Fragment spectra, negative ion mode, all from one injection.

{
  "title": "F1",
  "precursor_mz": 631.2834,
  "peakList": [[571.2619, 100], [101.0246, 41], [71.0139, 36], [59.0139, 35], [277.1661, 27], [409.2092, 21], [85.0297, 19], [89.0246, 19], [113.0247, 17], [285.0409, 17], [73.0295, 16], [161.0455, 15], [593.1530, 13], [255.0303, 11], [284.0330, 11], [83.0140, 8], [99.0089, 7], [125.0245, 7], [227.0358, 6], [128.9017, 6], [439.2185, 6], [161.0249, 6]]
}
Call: Mass differences fit C2H4O2 to 571.2619. Low-mass fragments fit 161.0455 C6H9O5-, 125.0245 C6H5O3-, 113.0247 C5H5O3-, 101.0246 C4H5O3-, 99.0089 C4H3O3-, 89.0246 C3H5O3-, 85.0297 C4H5O2-, 83.0140 C4H3O2-, 73.0295 C3H5O2-, 71.0139 C3H3O2-, 59.0139 C2H3O2-. Ranked ion formulas (unconfirmed): C26H47O17- (96% of fragment height). Collision energy 27.5.

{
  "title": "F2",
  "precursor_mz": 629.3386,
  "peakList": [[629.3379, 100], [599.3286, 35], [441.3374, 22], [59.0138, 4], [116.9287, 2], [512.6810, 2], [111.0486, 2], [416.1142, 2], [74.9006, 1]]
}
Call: Mass differences fit CH2O to 599.3286. Low-mass fragments fit 59.0138 C2H3O2-. Collision energy 27.5.

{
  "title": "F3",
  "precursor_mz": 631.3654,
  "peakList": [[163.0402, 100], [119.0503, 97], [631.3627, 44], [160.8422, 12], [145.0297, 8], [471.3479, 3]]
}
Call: Ranked ion formulas (unconfirmed): C40H47N4O3- (75% of fragment height); C39H51O7- (71% of fragment height). Collision energy 27.5.

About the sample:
Study organism: Crataegus pinnatifida
MS platform: Q Exactive
Study: Reference metabolome of Crataegus pinnatifida, several tissues, redundant spectra removed
